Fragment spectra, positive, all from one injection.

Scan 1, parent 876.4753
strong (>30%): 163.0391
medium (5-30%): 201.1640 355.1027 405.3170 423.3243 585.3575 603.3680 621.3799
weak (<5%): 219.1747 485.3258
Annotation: C46H70NO15+; most likely C46H66O15 as [M+NH4]+. No structure assigned. Confidence 0.81. It comes off at 320 s.
Annotated peaks: 163.0391 C9H7O3+; 201.1640 C15H21+; 219.1747 C15H23O+; 355.1027 C16H19O9+; 405.3170 C29H41O+; 423.3243 C29H43O2+; 485.3258 C30H45O5+; 603.3680 C38H51O6+; 621.3799 C38H53O7+

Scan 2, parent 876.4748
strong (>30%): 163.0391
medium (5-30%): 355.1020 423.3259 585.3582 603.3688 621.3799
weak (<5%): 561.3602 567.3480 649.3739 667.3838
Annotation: C46H70NO15+; most likely C46H66O15 as [M+NH4]+. No structure assigned. Confidence 0.82. It comes off at 322 s.
Annotated peaks: 163.0391 C9H7O3+; 355.1020 C16H19O9+; 423.3259 C29H43O2+; 561.3602 C36H49O5+; 603.3688 C38H51O6+; 621.3799 C38H53O7+; 649.3739 C39H53O8+; 667.3838 C39H55O9+

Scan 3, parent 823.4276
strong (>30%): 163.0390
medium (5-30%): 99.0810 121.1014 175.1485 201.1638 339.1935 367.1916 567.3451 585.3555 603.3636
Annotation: Ion formula probably C46H63O13+. Confidence 0.79. It comes off at 323 s.
Annotated peaks: 99.0810 C6H11O+; 121.1014 C9H13+; 163.0390 C9H7O3+; 175.1485 C13H19+; 201.1638 C15H21+; 367.1916 C23H27O4+; 567.3451 C38H47O4+; 585.3555 C38H49O5+

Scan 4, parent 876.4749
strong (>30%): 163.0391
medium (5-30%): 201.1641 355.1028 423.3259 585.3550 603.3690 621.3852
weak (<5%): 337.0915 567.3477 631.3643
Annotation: C46H70NO15+; most likely C46H66O15 as [M+NH4]+. No structure assigned. Confidence 0.80. It comes off at 323 s.
Annotated peaks: 163.0391 C9H7O3+; 201.1641 C15H21+; 337.0915 C16H17O8+; 355.1028 C16H19O9+; 423.3259 C29H43O2+; 603.3690 C38H51O6+; 621.3852 C31H57O12+

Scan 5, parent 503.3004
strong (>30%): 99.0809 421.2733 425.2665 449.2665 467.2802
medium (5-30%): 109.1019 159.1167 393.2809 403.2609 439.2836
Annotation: Ion formula probably C29H43O7+. Confidence 0.84. It comes off at 324 s.
Annotated peaks: 99.0809 C6H11O+; 109.1019 C8H13+; 159.1167 C12H15+; 393.2809 C27H37O2+; 421.2733 C28H37O3+ loss of CH6O4; 439.2836 C28H39O4+ loss of CH2O2 + H2O; 467.2802 C29H39O5+ loss of 2 H2O

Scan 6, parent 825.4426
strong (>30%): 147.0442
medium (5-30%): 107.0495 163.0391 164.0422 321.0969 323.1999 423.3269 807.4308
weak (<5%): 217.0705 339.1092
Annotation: C46H65O13+; most likely C46H64O13 as [M+H]+. No structure assigned. Confidence 0.77. It comes off at 325 s.
Annotated peaks: 107.0495 C7H7O+; 147.0442 C9H7O2+; 163.0391 C9H7O3+; 217.0705 C9H13O6+; 321.0969 C16H17O7+; 323.1999 C22H27O2+; 339.1092 C16H19O8+; 423.3269 C29H43O2+; 807.4308 C46H63O12+ loss of H2O

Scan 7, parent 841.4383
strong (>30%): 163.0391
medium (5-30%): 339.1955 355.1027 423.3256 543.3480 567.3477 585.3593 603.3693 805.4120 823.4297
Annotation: C46H65O14+; most likely C46H64O14 as [M+H]+. No structure assigned. Confidence 0.81. It comes off at 326 s.
Annotated peaks: 163.0391 C9H7O3+; 339.1955 C22H27O3+; 355.1027 C16H19O9+; 423.3256 C29H43O2+; 543.3480 C36H47O4+; 567.3477 C38H47O4+; 585.3593 C38H49O5+; 603.3693 C38H51O6+; 823.4297 C46H63O13+ loss of H2O

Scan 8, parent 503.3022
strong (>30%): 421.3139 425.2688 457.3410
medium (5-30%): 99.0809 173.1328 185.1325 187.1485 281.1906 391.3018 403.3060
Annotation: Ion formula probably C29H43O7+. A better scan would help confirm this. Confidence 0.81. It comes off at 327 s.
Annotated peaks: 99.0809 C6H11O+; 173.1328 C13H17+; 185.1325 C14H17+; 187.1485 C14H19+; 281.1906 C20H25O+; 391.3018 C28H39O+; 425.2688 C27H37O4+ loss of C2H6O3

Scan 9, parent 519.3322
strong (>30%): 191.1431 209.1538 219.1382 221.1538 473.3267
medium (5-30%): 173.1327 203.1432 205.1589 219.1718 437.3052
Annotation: [M+H]+ of C30H46O7; a weak lead is CC1(C)CCC2(C(=O)O)CCC3(C)C(=CCC4C5(C)CC(O)C(O)C(C)(C(=O)O)C5CCC43C)C2C1O or something close to it. Confidence 0.56. It comes off at 331 s.
Annotated peaks: 173.1327 C13H17+; 191.1431 C13H19O+; 203.1432 C14H19O+; 205.1589 C14H21O+; 209.1538 C13H21O2+; 219.1382 C14H19O2+; 221.1538 C14H21O2+; 437.3052 C29H41O3+ loss of CH6O4; 473.3267 C29H45O5+ loss of CH2O2

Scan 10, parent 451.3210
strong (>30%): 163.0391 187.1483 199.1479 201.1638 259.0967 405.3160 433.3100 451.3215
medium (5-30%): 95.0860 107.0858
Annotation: The ion is C30H43O3+. Likely class: Prenol lipids. Confidence 1.00. It comes off at 332 s.
Annotated peaks: 95.0860 C7H11+; 107.0858 C8H11+; 163.0391 C9H7O3+; 187.1483 C14H19+; 199.1479 C15H19+; 201.1638 C15H21+; 405.3160 C29H41O+ loss of CH2O2; 433.3100 C30H41O2+ loss of H2O; 451.3215 C30H43O3+ (precursor)

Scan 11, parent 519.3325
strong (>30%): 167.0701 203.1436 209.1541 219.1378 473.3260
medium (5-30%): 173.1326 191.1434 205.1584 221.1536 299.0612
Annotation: [M+H]+ of C30H46O7; a weak lead is CC1(C)CCC2(C(=O)O)CCC3(C)C(=CCC4C5(C)CC(O)C(O)C(C)(C(=O)O)C5CCC43C)C2C1O or something close to it. Confidence 0.53. It comes off at 332 s.
Annotated peaks: 167.0701 C9H11O3+; 173.1326 C13H17+; 191.1434 C13H19O+; 203.1436 C14H19O+; 205.1584 C14H21O+; 209.1541 C13H21O2+; 219.1378 C14H19O2+; 221.1536 C14H21O2+; 473.3260 C29H45O5+ loss of CH2O2

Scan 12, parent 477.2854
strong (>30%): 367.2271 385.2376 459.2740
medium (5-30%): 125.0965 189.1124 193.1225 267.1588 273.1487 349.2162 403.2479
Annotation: Neutral losses: H2O to 459.2740. Ranked ion formulas (unconfirmed): C27H41O7+ (97% of fragment height); C28H37N4O3+ (94% of fragment height). If right, neutral C27H40O7, [M+H]+. If C27H41O7+: fragment formulas: 459.2740 C27H39O6+, 403.2479 C24H35O5+, 385.2376 C24H33O4+, 367.2271 C24H31O3+, 349.2162 C24H29O2+, 273.1487 C17H21O3+, 267.1588 C15H23O4+, 193.1225 C12H17O2+, 189.1124 C9H17O4+, 125.0965 C8H13O+. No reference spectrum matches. It comes off at 335 s.

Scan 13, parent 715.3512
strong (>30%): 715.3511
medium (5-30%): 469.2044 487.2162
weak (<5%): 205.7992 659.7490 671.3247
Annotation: Ranked ion formulas (unconfirmed): C33H56NaO15+ (77% of fragment height). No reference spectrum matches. It comes off at 335 s.

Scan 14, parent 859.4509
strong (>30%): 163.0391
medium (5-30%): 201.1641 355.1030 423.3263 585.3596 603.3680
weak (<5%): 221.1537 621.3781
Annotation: Ion formula probably C46H67O15+. This ion alone may not settle the call. Confidence 0.63. It comes off at 336 s.
Annotated peaks: 163.0391 C9H7O3+; 201.1641 C15H21+; 221.1537 C14H21O2+; 355.1030 C16H19O9+; 423.3263 C29H43O2+; 585.3596 C38H49O5+; 603.3680 C38H51O6+; 621.3781 C38H53O7+

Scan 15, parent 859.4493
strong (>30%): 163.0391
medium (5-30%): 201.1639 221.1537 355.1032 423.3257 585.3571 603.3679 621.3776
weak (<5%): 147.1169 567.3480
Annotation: Ion formula probably C46H67O15+. This ion alone may not settle the call. Confidence 0.88. It comes off at 337 s.
Annotated peaks: 147.1169 C11H15+; 163.0391 C9H7O3+; 201.1639 C15H21+; 221.1537 C14H21O2+; 355.1032 C16H19O9+; 423.3257 C29H43O2+; 585.3571 C38H49O5+; 603.3679 C38H51O6+; 621.3776 C38H53O7+

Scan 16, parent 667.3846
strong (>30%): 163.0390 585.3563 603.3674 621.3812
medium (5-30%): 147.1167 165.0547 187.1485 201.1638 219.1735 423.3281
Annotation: C39H55O9+; most likely C39H54O9 as [M+H]+. No structure assigned. Confidence 0.90. It comes off at 338 s.
Annotated peaks: 147.1167 C11H15+; 163.0390 C9H7O3+; 165.0547 C9H9O3+; 187.1485 C14H19+; 201.1638 C15H21+; 219.1735 C15H23O+; 423.3281 C29H43O2+; 585.3563 C38H49O5+ loss of CH6O4; 603.3674 C38H51O6+ loss of CH2O2 + H2O; 621.3812 C38H53O7+ loss of CH2O2

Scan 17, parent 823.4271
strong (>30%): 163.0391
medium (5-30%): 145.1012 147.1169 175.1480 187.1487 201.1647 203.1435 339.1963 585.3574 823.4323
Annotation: Ion formula probably C46H63O13+. Confidence 0.79. It comes off at 338 s.
Annotated peaks: 145.1012 C11H13+; 147.1169 C11H15+; 163.0391 C9H7O3+; 175.1480 C13H19+; 187.1487 C14H19+; 201.1647 C15H21+; 203.1435 C14H19O+; 339.1963 C22H27O3+; 585.3574 C38H49O5+; 823.4323 C46H63O13+ (precursor)

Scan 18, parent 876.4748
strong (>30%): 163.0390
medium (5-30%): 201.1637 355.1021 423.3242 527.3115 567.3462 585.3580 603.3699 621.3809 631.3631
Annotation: C46H70NO15+; most likely C46H66O15 as [M+NH4]+. No structure assigned. Confidence 0.81. It comes off at 338 s.
Annotated peaks: 163.0390 C9H7O3+; 201.1637 C15H21+; 355.1021 C16H19O9+; 423.3242 C29H43O2+; 603.3699 C38H51O6+; 621.3809 C38H53O7+

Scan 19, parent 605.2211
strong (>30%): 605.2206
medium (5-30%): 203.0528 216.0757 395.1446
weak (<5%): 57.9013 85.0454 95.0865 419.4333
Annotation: Ion formula probably C28H38NaO13+. Confidence 0.68. It comes off at 339 s.
Annotated peaks: 95.0865 C7H11+; 203.0528 C6H12NaO6+; 216.0757 C11H13NaO3+•; 605.2206 C28H38NaO13+ (precursor)
Structure candidates for C28H38O13 [M+Na]+, most likely first: COc1cc(CC2COC(c3cc(OC)c(O)c(OC)c3)C2COC2OC(CO)C(O)C(O)C2O)cc(OC)c1O: 0.20; none of these: 0.80

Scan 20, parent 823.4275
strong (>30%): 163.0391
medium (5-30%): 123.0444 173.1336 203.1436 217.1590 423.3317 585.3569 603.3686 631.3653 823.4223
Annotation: Ion formula probably C46H63O13+. A better scan would help confirm this. Confidence 0.77. It comes off at 339 s.
Annotated peaks: 123.0444 C7H7O2+; 163.0391 C9H7O3+; 173.1336 C13H17+; 203.1436 C14H19O+; 217.1590 C15H21O+; 423.3317 C22H47O7+; 585.3569 C38H49O5+; 603.3686 C38H51O6+; 631.3653 C39H51O7+; 823.4223 C46H63O13+ (precursor)

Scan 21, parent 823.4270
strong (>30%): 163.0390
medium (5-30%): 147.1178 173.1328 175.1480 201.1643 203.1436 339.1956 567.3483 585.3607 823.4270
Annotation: Ion formula probably C46H63O13+. Confidence 0.79. It comes off at 346 s.
Annotated peaks: 147.1178 C11H15+; 163.0390 C9H7O3+; 173.1328 C13H17+; 175.1480 C13H19+; 201.1643 C15H21+; 203.1436 C14H19O+; 339.1956 C22H27O3+; 567.3483 C38H47O4+; 585.3607 C38H49O5+; 823.4270 C46H63O13+ (precursor)

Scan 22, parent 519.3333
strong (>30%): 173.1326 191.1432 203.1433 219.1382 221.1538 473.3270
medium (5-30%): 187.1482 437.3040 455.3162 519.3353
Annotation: [M+H]+ of C30H46O7; a weak lead is CC1(C)CCC2(C(=O)O)CCC3(C)C(=CCC4C5(C)CC(O)C(O)C(C)(C(=O)O)C5CCC43C)C2C1O or something close to it. Confidence 0.55. It comes off at 353 s.
Annotated peaks: 173.1326 C13H17+; 187.1482 C14H19+; 191.1432 C13H19O+; 203.1433 C14H19O+; 219.1382 C14H19O2+; 221.1538 C14H21O2+; 437.3040 C29H41O3+ loss of CH6O4; 455.3162 C29H43O4+ loss of CH2O2 + H2O; 473.3270 C29H45O5+ loss of CH2O2; 519.3353 C30H47O7+ (precursor)

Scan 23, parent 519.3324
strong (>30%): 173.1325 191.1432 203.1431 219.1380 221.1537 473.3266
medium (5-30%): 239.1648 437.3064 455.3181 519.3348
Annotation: [M+H]+ of C30H46O7; a weak lead is CC1(C)CCC2(C(=O)O)CCC3(C)C(=CCC4C5(C)CC(O)C(O)C(C)(C(=O)O)C5CCC43C)C2C1O or something close to it. Confidence 0.55. It comes off at 355 s.
Annotated peaks: 173.1325 C13H17+; 191.1432 C13H19O+; 203.1431 C14H19O+; 219.1380 C14H19O2+; 221.1537 C14H21O2+; 239.1648 C14H23O3+; 437.3064 C29H41O3+ loss of CH6O4; 455.3181 C29H43O4+ loss of CH2O2 + H2O; 473.3266 C29H45O5+ loss of CH2O2; 519.3348 C30H47O7+ (precursor)

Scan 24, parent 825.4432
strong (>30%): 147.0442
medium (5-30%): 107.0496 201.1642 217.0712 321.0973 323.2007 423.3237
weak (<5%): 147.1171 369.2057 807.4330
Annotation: C46H65O13+; most likely C46H64O13 as [M+H]+. No structure assigned. Confidence 0.78. It comes off at 356 s.
Annotated peaks: 107.0496 C7H7O+; 147.0442 C9H7O2+; 147.1171 C11H15+; 201.1642 C15H21+; 217.0712 C9H13O6+; 321.0973 C16H17O7+; 323.2007 C22H27O2+; 369.2057 C23H29O4+; 807.4330 C46H63O12+ loss of H2O

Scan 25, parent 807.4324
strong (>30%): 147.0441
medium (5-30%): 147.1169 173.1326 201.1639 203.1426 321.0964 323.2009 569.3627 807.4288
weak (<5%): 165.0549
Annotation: Ion formula probably C46H63O12+. Confidence 0.79. It comes off at 357 s.
Annotated peaks: 147.0441 C9H7O2+; 147.1169 C11H15+; 165.0549 C9H9O3+; 173.1326 C13H17+; 201.1639 C15H21+; 203.1426 C14H19O+; 321.0964 C16H17O7+; 323.2009 C22H27O2+; 569.3627 C38H49O4+; 807.4288 C46H63O12+ (precursor)

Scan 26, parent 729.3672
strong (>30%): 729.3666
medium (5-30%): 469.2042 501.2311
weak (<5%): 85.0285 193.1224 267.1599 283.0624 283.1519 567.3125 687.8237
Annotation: By mass alone: 85.0285 C4H5O2+. Formula: undetermined. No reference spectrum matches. It comes off at 357 s.

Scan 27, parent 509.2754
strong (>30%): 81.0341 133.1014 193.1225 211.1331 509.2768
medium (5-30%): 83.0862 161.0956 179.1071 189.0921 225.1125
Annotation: Ion formula probably C27H41O9+. Confidence 0.79. It comes off at 363 s.
Annotated peaks: 81.0341 C5H5O+; 83.0862 C6H11+; 133.1014 C10H13+; 161.0956 C11H13O+; 179.1071 C11H15O2+; 189.0921 C12H13O2+; 193.1225 C12H17O2+; 211.1331 C12H19O3+; 225.1125 C12H17O4+; 509.2768 C27H41O9+ (precursor)

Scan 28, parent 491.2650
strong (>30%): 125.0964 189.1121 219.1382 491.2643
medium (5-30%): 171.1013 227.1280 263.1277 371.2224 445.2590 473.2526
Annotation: Ion formula probably C27H39O8+. Confidence 0.77. It comes off at 364 s.
Annotated peaks: 125.0964 C8H13O+; 171.1013 C9H15O3+; 189.1121 C9H17O4+; 219.1382 C14H19O2+; 227.1280 C12H19O4+; 263.1277 C15H19O4+; 371.2224 C23H31O4+; 445.2590 C26H37O6+ loss of CH2O2; 473.2526 C27H37O7+ loss of H2O; 491.2643 C27H39O8+ (precursor)

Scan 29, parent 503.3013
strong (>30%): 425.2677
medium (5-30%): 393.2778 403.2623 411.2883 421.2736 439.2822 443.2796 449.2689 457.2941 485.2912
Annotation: Ion formula probably C29H43O7+. Confidence 0.77. It comes off at 364 s.
Annotated peaks: 393.2778 C27H37O2+; 403.2623 C28H35O2+; 411.2883 C27H39O3+ loss of C2H4O4; 421.2736 C28H37O3+ loss of CH6O4; 425.2677 C27H37O4+ loss of C2H6O3; 443.2796 C27H39O5+ loss of C2H4O2; 449.2689 C29H37O4+ loss of 3 H2O; 457.2941 C28H41O5+ loss of CH2O2; 485.2912 C29H41O6+ loss of H2O

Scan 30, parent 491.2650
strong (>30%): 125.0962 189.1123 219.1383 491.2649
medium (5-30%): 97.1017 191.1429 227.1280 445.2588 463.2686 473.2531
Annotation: Ion formula probably C27H39O8+. Confidence 0.77. It comes off at 365 s.
Annotated peaks: 97.1017 C7H13+; 125.0962 C8H13O+; 189.1123 C9H17O4+; 191.1429 C13H19O+; 219.1383 C14H19O2+; 227.1280 C12H19O4+; 445.2588 C26H37O6+ loss of CH2O2; 463.2686 C26H39O7+ loss of CO; 473.2531 C27H37O7+ loss of H2O; 491.2649 C27H39O8+ (precursor)

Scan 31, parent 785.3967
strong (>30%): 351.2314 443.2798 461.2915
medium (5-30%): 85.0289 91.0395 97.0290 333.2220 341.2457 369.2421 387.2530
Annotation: Ion formula probably C39H61O16+. Likely class: Steroids and steroid derivatives. Confidence 0.82. It comes off at 365 s.
Annotated peaks: 85.0289 C4H5O2+; 91.0395 C3H7O3+; 97.0290 C5H5O2+; 333.2220 C24H29O+; 351.2314 C24H31O2+; 369.2421 C24H33O3+; 387.2530 C24H35O4+; 443.2798 C27H39O5+; 461.2915 C27H41O6+

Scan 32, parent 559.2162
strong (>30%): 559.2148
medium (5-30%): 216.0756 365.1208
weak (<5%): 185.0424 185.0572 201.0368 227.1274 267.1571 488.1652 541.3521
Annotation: Ion formula probably C27H36NaO11+. Confidence 0.81. It comes off at 368 s.
Annotated peaks: 185.0424 C6H10NaO5+; 185.0572 C10H10NaO2+; 201.0368 C6H10NaO6+; 216.0756 C11H13NaO3+•; 227.1274 C12H19O4+; 267.1571 C13H24NaO4+; 365.1208 C16H22NaO8+; 488.1652 C23H29NaO10+•; 559.2148 C27H36NaO11+ (precursor)
Structure candidates for C27H36O11 [M+Na]+, most likely first: C=CCc1cc(OC)c(OC(C)C(O)c2ccc(OC3OC(CO)C(O)C(O)C3O)c(OC)c2)c(OC)c1 (in silico): 0.07; C=CCc1cc(OC)c(OC(CO)Cc2ccc(OC3OC(CO)C(O)C(O)C3O)c(OC)c2)c(OC)c1 (in silico): 0.03; none of these: 0.90

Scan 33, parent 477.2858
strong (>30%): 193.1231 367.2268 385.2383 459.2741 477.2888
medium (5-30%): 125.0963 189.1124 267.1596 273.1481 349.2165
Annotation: Ranked ion formulas (unconfirmed): C27H41O7+ (85% of fragment height); C28H37N4O3+ (87% of fragment height). If C27H41O7+: peaks explained: 459.2741 C27H39O6+, 385.2383 C24H33O4+, 367.2268 C24H31O3+, 349.2165 C24H29O2+, 273.1481 C17H21O3+, 267.1596 C15H23O4+, 193.1231 C12H17O2+, 189.1124 C9H17O4+, 125.0963 C8H13O+. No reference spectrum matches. It comes off at 370 s.

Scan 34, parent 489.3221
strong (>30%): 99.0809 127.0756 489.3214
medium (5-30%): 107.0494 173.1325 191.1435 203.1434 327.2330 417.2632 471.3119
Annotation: Neutral losses: H2O to 471.3119. Ranked ion formulas (unconfirmed): C29H45O6+ (84% of fragment height); C30H41N4O2+ (78% of fragment height). If C29H45O6+: fragments: 471.3119 C29H43O5+, 417.2632 C25H37O5+, 327.2330 C22H31O2+, 203.1434 C14H19O+, 191.1435 C13H19O+, 173.1325 C13H17+, 127.0756 C7H11O2+, 107.0494 C7H7O+, 99.0809 C6H11O+. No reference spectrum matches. It comes off at 371 s.

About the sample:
Source: Quercus muehlenbergii
Acquired on: Orbitrap Fusion
Study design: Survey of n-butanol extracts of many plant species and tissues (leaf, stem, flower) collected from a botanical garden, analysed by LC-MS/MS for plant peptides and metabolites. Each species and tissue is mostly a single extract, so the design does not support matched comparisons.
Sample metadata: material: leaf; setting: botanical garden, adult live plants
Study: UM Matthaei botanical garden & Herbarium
